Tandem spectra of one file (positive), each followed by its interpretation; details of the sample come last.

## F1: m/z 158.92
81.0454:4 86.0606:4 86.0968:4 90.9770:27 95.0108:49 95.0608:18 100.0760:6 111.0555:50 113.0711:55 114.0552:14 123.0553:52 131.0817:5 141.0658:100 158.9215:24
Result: No annotation. Retention 0.5 min.

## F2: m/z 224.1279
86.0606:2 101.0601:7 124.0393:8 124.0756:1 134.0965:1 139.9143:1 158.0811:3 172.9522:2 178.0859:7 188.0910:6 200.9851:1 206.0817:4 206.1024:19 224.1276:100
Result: By mass alone: 158.0811 C7H12NO3+, 124.0393 C6H6NO2+, 101.0601 C5H9O2+, 86.0606 C4H8NO+. Retention 0.5 min.

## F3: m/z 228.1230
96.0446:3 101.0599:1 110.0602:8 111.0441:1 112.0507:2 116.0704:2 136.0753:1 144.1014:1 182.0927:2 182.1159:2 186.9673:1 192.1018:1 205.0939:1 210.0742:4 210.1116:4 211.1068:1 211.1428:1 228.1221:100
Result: By mass alone: 116.0704 C5H10NO2+, 111.0441 C6H7O2+, 110.0602 C6H8NO+, 101.0599 C5H9O2+, 96.0446 C5H6NO+. Retention 0.5 min.

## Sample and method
Organism: Homo sapiens
Instrument: Q Exactive
Run details: material: feces; method: Q Exactive
Data set: AMG SeedGrant
Accession: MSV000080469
